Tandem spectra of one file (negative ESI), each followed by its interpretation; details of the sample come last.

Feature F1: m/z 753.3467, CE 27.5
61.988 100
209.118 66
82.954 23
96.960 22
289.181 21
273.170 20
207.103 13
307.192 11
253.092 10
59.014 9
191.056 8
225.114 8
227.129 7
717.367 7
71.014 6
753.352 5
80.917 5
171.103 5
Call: Fragments with one fitting formula: 71.014 C3H3O2-, 59.014 C2H3O2-.

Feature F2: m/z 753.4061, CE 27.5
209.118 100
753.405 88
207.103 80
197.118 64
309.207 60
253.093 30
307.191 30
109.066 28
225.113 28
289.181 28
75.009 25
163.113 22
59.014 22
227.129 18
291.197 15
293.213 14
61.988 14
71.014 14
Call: Ion formula probably C39H61O14-. (p = 0.77).
Assigned peaks: 753.405 C39H61O14- precursor; 309.207 C18H29O4-; 307.191 C18H27O4-; 293.213 C18H29O3-; 291.197 C18H27O3-; 289.181 C18H25O3-; 253.093 C9H17O8-; 227.129 C12H19O4-; 225.113 C12H17O4-; 209.118 C12H17O3-; 207.103 C12H15O3-; 197.118 C11H17O3-; 163.113 C11H15O-; 109.066 C7H9O-; 75.009 C2H3O3-; 71.014 C3H3O2-; 59.014 C2H3O2-

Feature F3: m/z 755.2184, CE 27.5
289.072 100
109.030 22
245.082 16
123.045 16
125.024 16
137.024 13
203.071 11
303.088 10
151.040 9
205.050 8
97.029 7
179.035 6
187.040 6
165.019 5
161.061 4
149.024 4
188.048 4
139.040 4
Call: Ion formula probably C37H39O17-. (p = 0.58).
Assigned peaks: 303.088 C16H15O6-; 289.072 C15H13O6-; 245.082 C14H13O4-; 205.050 C11H9O4-; 203.071 C12H11O3-; 187.040 C11H7O3-; 179.035 C9H7O4-; 165.019 C8H5O4-; 161.061 C10H9O2-; 151.040 C8H7O3-; 149.024 C8H5O3-; 137.024 C7H5O3-; 125.024 C6H5O3-; 123.045 C7H7O2-; 109.030 C6H5O2-; 97.029 C5H5O2-

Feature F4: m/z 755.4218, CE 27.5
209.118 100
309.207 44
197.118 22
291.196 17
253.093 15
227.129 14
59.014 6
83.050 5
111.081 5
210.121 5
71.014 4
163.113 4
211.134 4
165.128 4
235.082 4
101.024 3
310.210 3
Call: Candidate ion formulas, none certain: C39H63O14- (93% of fragment height). Assuming C39H63O14-: fragments: 309.207 C18H29O4-, 291.196 C18H27O3-, 253.093 C9H17O8-, 227.129 C12H19O4-, 209.118 C12H17O3-, 197.118 C11H17O3-, 111.081 C7H11O-, 83.050 C5H7O-, 59.014 C2H3O2-.

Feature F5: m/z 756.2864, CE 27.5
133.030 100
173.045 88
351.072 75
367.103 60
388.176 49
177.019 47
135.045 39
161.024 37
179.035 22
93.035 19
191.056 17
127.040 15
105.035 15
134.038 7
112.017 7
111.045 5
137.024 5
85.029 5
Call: Fragments with one fitting formula: 127.040 C6H7O3-, 111.045 C6H7O2-, 93.035 C6H5O-. Commonly read as 93.035 (phenolate), though other structures fit. Candidate ion formulas, none certain: C31H51NO18P- (100% of fragment height); C38H46NO15- (97% of fragment height).

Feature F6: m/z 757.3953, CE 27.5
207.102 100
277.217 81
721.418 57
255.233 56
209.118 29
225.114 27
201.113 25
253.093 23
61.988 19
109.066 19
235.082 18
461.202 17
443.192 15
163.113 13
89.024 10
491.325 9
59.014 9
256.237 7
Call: Precursor loses HCl to 721.418. Fragments with one fitting formula: 163.113 C11H15O-, 109.066 C7H9O-, 89.024 C3H5O3-, 59.014 C2H3O2-.

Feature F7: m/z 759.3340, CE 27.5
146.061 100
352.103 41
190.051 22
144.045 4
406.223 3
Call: Candidate ion formulas, none certain: C38H51N2O14- (95% of fragment height).

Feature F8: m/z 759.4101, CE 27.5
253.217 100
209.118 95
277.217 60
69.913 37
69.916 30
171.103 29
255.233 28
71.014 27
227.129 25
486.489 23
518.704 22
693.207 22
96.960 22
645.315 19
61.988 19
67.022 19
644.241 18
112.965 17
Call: Fragments with one fitting formula: 171.103 C9H15O3-, 71.014 C3H3O2-.

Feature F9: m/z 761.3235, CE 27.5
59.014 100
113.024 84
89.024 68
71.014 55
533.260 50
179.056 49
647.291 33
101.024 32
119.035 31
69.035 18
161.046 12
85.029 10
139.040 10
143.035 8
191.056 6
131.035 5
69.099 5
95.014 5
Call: Ion formula probably C35H53O18-. (p = 0.65).
Assigned peaks: 647.291 C30H47O15-; 533.260 C25H41O12-; 191.056 C7H11O6-; 179.056 C6H11O6-; 161.046 C6H9O5-; 143.035 C6H7O4-; 139.040 C7H7O3-; 131.035 C5H7O4-; 119.035 C4H7O4-; 113.024 C5H5O3-; 101.024 C4H5O3-; 95.014 C5H3O2-; 89.024 C3H5O3-; 85.029 C4H5O2-; 71.014 C3H3O2-; 69.035 C4H5O-; 59.014 C2H3O2-

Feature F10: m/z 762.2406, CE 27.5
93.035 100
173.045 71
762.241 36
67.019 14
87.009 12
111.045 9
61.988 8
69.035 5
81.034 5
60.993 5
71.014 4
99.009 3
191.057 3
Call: Fragments with one fitting formula: 111.045 C6H7O2-, 93.035 C6H5O-, 87.009 C3H3O3-, 69.035 C4H5O-, 67.019 C4H3O-. Commonly read as 93.035 (phenolate), though other structures fit.

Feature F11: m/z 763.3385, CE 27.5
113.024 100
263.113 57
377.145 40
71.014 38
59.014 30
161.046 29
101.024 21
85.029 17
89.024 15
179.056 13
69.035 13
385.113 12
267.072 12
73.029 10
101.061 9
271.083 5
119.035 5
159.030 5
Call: Ion formula probably C35H55O18-. (p = 0.79).
Assigned peaks: 385.113 C17H21O10-; 377.145 C16H25O10-; 271.083 C12H15O7-; 267.072 C9H15O9-; 263.113 C11H19O7-; 179.056 C6H11O6-; 161.046 C6H9O5-; 159.030 C6H7O5-; 119.035 C4H7O4-; 113.024 C5H5O3-; 101.061 C5H9O2-; 101.024 C4H5O3-; 89.024 C3H5O3-; 85.029 C4H5O2-; 73.029 C3H5O2-; 71.014 C3H3O2-; 69.035 C4H5O-; 59.014 C2H3O2-

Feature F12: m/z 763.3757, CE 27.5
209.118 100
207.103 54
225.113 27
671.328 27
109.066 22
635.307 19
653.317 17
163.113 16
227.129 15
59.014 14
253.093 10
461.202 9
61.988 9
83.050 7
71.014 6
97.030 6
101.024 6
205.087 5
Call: Fragments with one fitting formula: 163.113 C11H15O-, 109.066 C7H9O-, 101.024 C4H5O3-, 97.030 C5H5O2-, 83.050 C5H7O-, 71.014 C3H3O2-, 59.014 C2H3O2-.

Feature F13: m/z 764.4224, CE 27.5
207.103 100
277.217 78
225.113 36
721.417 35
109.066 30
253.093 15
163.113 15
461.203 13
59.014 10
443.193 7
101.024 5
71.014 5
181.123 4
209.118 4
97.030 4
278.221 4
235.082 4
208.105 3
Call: Precursor loses HNCO to 721.417. Fragments with one fitting formula: 163.113 C11H15O-, 109.066 C7H9O-, 101.024 C4H5O3-, 59.014 C2H3O2-.

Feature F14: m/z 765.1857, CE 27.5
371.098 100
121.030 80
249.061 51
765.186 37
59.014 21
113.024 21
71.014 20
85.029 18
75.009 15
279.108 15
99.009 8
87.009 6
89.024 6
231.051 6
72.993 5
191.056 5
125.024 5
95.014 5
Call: Fragments with one fitting formula: 125.024 C6H5O3-, 113.024 C5H5O3-, 99.009 C4H3O3-, 89.024 C3H5O3-, 87.009 C3H3O3-, 85.029 C4H5O2-, 75.009 C2H3O3-, 72.993 C2HO3-, 71.014 C3H3O2-, 59.014 C2H3O2-. Commonly read as 113.024 (hexuronic acid or hexose fragment), though other structures fit.

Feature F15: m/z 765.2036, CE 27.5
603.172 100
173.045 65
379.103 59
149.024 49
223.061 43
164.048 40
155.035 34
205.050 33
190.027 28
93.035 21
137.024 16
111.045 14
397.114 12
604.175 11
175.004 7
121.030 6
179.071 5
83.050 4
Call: Ion formula probably C38H37O17-. (p = 0.84).
Assigned peaks: 603.172 C29H31O14-; 397.114 C18H21O10-; 379.103 C18H19O9-; 223.061 C11H11O5-; 205.050 C11H9O4-; 190.027 C10H6O4-•; 179.071 C10H11O3-; 173.045 C7H9O5-; 164.048 C9H8O3-•; 155.035 C7H7O4-; 149.024 C8H5O3-; 137.024 C7H5O3-; 121.030 C7H5O2-; 111.045 C6H7O2-; 93.035 C6H5O-; 83.050 C5H7O-

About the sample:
Organism listed for the study: Stemona japonica
Instrument: Q Exactive
Study: Reference metabolome of Stemona japonica, several tissues, redundant spectra removed
